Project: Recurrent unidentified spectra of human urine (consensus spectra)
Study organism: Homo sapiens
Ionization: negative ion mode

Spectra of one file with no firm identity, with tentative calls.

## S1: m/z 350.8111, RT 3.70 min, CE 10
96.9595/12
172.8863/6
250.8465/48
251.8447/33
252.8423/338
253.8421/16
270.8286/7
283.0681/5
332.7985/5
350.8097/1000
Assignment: Reads as inorganic or metal-containing ion. Estimated probability 0.80.

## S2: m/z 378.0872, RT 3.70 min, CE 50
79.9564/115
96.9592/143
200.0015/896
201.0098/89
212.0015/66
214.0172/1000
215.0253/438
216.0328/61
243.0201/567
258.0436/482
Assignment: Ranked ion formulas (unconfirmed): C14H20NO9S- (96% of fragment height). Top candidate: [M-H]- of C14H21NO9S. Under C14H20NO9S-: main product ions: 258.0436 C10H12NO5S-, 216.0328 C8H10NO4S-, 214.0172 C8H8NO4S-, 212.0015 C8H6NO4S-, 200.0015 C7H6NO4S-, 96.9592 HO4S-.

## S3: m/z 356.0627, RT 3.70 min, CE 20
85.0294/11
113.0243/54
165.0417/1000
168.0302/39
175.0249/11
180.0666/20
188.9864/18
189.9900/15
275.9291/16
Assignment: Tentative composition C12H13F3NO8-. Another ion of the same compound would help confirm this. Estimated probability 0.65.
Fragment ions: 165.0417 C5H9O6-

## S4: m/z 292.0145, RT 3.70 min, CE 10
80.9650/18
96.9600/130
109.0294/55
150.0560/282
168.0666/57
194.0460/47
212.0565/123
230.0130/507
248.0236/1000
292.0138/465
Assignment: Neutral losses: CO2 to 248.0236, SO3 to 212.0565. Ranked ion formulas (unconfirmed): C9H10NO8S- (98% of fragment height). Top candidate: [M-H]- of C9H11NO8S. Under C9H10NO8S-: fragment formulas: 248.0236 C8H10NO6S-, 230.0130 C8H8NO5S-, 212.0565 C9H10NO5-, 194.0460 C9H8NO4-, 168.0666 C8H10NO3-, 150.0560 C8H8NO2-, 109.0294 C6H5O2-, 96.9600 HO4S-.

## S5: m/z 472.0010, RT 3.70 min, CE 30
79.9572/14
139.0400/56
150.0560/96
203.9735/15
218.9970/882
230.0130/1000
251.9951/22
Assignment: Ranked ion formulas (unconfirmed): C17H14NO11S2- (100% of fragment height).

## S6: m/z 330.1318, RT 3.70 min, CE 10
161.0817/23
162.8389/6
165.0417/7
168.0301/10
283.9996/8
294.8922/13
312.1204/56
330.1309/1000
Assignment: Neutral losses: H2O to 312.1204. Ranked ion formulas (unconfirmed): C13H20N3O7- (67% of fragment height); C11H25NO8P- (67% of fragment height). Top candidate: [M-H]- of C13H21N3O7. Under C13H20N3O7-: fragment formulas: 312.1204 C13H18N3O6-, 168.0301 C7H6NO4-, 165.0417 C5H9O6-, 161.0817 C7H13O4-.

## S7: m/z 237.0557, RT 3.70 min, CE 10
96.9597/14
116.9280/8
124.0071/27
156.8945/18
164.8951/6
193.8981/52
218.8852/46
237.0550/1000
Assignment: Composition C7H13N2O5S-; not identified further. This scan alone may not settle the call.

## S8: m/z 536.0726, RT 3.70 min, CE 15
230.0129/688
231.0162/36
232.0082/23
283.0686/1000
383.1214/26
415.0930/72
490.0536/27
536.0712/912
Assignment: Ranked ion formulas (unconfirmed): C14H24N3O15P2- (100% of fragment height).

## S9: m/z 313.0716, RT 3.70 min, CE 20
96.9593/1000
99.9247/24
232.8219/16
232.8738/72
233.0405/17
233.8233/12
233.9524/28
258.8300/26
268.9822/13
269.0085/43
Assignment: Ranked ion formulas (unconfirmed): C9H17N2O8S- (51% of fragment height).

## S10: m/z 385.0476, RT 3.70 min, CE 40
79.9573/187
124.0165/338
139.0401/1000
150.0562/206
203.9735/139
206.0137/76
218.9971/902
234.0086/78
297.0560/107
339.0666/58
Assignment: Ranked ion formulas (unconfirmed): C13H13N4O8S- (92% of fragment height).

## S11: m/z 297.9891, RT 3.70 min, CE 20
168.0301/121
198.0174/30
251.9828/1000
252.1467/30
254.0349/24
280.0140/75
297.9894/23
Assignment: Neutral losses: CH2O2 to 251.9828. Ranked ion formulas (unconfirmed): C8H10ClNO7P- (72% of fragment height).

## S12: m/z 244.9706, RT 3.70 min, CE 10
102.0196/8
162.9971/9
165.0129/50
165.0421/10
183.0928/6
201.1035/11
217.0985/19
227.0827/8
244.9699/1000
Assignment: C7H5N2O4S2-; most likely C7H6N2O4S2 as [M-H]-. No structure assigned.

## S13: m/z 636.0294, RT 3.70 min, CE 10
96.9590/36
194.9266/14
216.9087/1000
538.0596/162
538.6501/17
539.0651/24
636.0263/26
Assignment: Reads as inorganic or metal-containing ion. Estimated probability 0.80.

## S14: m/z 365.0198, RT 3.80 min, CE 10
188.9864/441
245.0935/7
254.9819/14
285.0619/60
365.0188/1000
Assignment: Reads as inorganic or metal-containing ion. Estimated probability 0.80.

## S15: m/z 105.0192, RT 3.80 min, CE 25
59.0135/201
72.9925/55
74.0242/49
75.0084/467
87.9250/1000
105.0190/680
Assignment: Composition C3H5O4-; not identified further.

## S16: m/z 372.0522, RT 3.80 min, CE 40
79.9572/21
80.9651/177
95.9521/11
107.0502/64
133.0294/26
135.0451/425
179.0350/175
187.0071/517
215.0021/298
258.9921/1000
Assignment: Tentative composition C16H11ClN5O4-. This scan alone may not settle the call. Estimated probability 0.70.
Fragment ions: 107.0502 C7H7O-
Chance of each structure for C16H12ClN5O4 [M-H]-: CCCn1nc([N+](=O)[O-])c(C(C#N)c2nc3ccccc3o2)c(Cl)c1=O, p=0.30 | other, p=0.70

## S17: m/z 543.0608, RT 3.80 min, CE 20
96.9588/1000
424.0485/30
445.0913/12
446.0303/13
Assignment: Reads as inorganic or metal-containing ion. Estimated probability 0.80.

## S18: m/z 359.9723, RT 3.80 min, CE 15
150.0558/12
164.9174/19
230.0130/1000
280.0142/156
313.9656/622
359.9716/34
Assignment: Neutral losses: CH2O2 to 313.9656, SO3 to 280.0142.

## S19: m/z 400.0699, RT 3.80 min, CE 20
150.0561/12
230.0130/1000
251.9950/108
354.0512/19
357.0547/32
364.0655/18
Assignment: Ranked ion formulas (unconfirmed): C16H18NO9S- (93% of fragment height).

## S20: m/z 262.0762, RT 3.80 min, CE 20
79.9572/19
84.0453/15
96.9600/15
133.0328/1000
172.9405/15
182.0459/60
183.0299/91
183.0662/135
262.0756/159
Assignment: Tentatively 5-(2-acetamido-2-carboxyethyl)sulfanylpentanoic acid, CC(=O)NC(CSCCCCC(=O)O)C(=O)O or a related isomer (C10H17NO5S, [M-H]-). Class: Carboxylic acids and derivatives. Estimated probability 0.50.
Fragment ions: 133.0328 C5H9O2S- | 182.0459 C8H8NO4- (loss of C2H8OS) | 183.0299 C8H7O5- (loss of C2H9NS) | 183.0662 C9H11O4- (loss of CH5NOS) | 262.0756 precursor
Chance of each structure for C10H17NO5S [M-H]-: 5-(2-acetamido-2-carboxyethyl)sulfanylpentanoic acid, CC(=O)NC(CSCCCCC(=O)O)C(=O)O, p=0.39 | 4-[(2R)-2-acetamido-2-carboxyethyl]sulfanylpentanoic acid, CC(=O)NC(CSC(C)CCC(=O)O)C(=O)O, p=0.04 | other, p=0.57

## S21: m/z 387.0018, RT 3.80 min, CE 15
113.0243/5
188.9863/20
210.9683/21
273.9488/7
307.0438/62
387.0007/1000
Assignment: Neutral losses: SO3 to 307.0438, C6H8O6 to 210.9683. Fragments with one fitting formula: 113.0243 C5H5O3-. Ranked ion formulas (unconfirmed): C9H13N2O11P2- (100% of fragment height).

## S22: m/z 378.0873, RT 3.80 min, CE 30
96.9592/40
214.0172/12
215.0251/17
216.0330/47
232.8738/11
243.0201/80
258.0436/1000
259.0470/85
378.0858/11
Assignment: Ranked ion formulas (unconfirmed): C14H20NO9S- (96% of fragment height). Top candidate: [M-H]- of C14H21NO9S. Under C14H20NO9S-: peaks explained: 258.0436 C10H12NO5S-, 216.0330 C8H10NO4S-.

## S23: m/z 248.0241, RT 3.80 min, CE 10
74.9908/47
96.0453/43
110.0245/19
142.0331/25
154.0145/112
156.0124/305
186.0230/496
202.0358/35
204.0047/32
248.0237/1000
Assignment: C8H10NO6S-; most likely C8H11NO6S as [M-H]-. No structure assigned. This scan alone may not settle the call. Estimated probability 0.78.
Fragment ions: 74.9908 C2H3OS- | 96.0453 C5H6NO- | 142.0331 C6H8NOS- | 154.0145 C6H4NO4- (loss of C2H6O2S) | 156.0124 C6H6NO2S- (loss of C2H4O4) | 186.0230 C7H8NO3S- (loss of CH2O3) | 202.0358 C7H8NO6- (loss of CH2S) | 248.0237 precursor

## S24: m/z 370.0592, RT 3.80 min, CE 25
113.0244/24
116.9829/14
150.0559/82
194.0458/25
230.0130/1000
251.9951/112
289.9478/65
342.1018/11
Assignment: Ranked ion formulas (unconfirmed): C15H16NO8S- (85% of fragment height).

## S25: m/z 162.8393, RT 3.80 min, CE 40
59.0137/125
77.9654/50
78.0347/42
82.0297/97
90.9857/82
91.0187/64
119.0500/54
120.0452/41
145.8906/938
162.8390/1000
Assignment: Not annotated.

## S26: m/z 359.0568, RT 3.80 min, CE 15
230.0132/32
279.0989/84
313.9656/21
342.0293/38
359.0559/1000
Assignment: C13H15N2O8S-; most likely C13H16N2O8S as [M-H]-. No structure assigned. This scan alone may not settle the call. Estimated probability 0.87.
Fragment ions: 230.0132 C8H8NO5S- | 279.0989 C13H15N2O5- (loss of SO3) | 342.0293 C13H12NO8S- (loss of NH3) | 359.0559 precursor
Chance of each structure for C13H16N2O8S [M-H]-: NC(=O)CCC(NC(=O)Cc1ccc(OS(=O)(=O)O)cc1)C(=O)O (in silico), p=0.06 | NC(=O)CCC(NC(=O)Cc1cccc(OS(=O)(=O)O)c1)C(=O)O (in silico), p=0.05 | other, p=0.89

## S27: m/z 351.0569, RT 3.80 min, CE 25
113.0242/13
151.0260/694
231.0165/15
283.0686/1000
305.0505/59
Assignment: Ranked ion formulas (unconfirmed): C12H15O12- (95% of fragment height). Under C12H15O12-: fragment formulas: 305.0505 C11H13O10-, 151.0260 C4H7O6-.

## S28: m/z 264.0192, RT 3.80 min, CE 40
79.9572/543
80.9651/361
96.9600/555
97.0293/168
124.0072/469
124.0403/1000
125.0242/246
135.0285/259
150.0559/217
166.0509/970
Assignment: C8H10NO7S-; most likely C8H11NO7S as [M-H]-. No structure assigned. Estimated probability 0.79.
Fragment ions: 80.9651 HO3S- | 96.9600 HO4S- | 97.0293 C5H5O2- | 124.0072 C2H6NO3S- | 124.0403 C6H6NO2- | 125.0242 C6H5O3- | 166.0509 C8H8NO3- (loss of H2O4S)

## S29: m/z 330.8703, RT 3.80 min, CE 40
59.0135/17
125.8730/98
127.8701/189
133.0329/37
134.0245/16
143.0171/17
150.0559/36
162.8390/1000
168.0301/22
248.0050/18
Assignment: Reads as inorganic or metal-containing ion. Estimated probability 0.80.

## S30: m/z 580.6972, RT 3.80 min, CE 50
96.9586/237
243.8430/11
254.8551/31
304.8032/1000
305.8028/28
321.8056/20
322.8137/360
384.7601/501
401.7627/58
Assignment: Reads as inorganic or metal-containing ion. This scan alone may not settle the call. Estimated probability 0.78.

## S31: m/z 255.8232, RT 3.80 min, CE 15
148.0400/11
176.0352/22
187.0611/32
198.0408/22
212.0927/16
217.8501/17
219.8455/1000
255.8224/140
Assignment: Reads as inorganic or metal-containing ion. This scan alone may not settle the call. Estimated probability 0.78.

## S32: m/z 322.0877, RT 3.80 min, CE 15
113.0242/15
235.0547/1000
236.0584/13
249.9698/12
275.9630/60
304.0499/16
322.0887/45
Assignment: [M-H]- of C14H17N3O4S; best candidate, uncertain: NC(CSc1[nH]c2ccccc2c1CC(N)C(=O)O)C(=O)O. Estimated probability 0.55.
Fragment ions: 235.0547 C11H11N2O2S- (loss of C3H5NO2) | 322.0887 precursor
Chance of each structure for C14H17N3O4S [M-H]-: NC(CSc1[nH]c2ccccc2c1CC(N)C(=O)O)C(=O)O, p=0.55 | other, p=0.45

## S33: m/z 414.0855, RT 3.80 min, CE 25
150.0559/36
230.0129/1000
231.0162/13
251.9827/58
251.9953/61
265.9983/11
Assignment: Ranked ion formulas (unconfirmed): C17H20NO9S- (100% of fragment height). Top candidate: [M-H]- of C17H21NO9S. Under C17H20NO9S-: assigned ions: 251.9827 C6H6NO8S-, 230.0129 C8H8NO5S-.

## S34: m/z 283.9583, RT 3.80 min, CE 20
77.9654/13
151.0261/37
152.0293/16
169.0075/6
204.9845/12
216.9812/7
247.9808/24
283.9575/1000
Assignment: Composition C6H7ClN3O4S2-; not identified further. Class: Benzene and substituted derivatives. Estimated probability 0.99.
Fragment ions: 169.0075 C6H5N2O2S- | 204.9845 C6H6ClN2O2S- (loss of HNO2S) | 247.9808 C6H6N3O4S2- (loss of HCl) | 283.9575 precursor
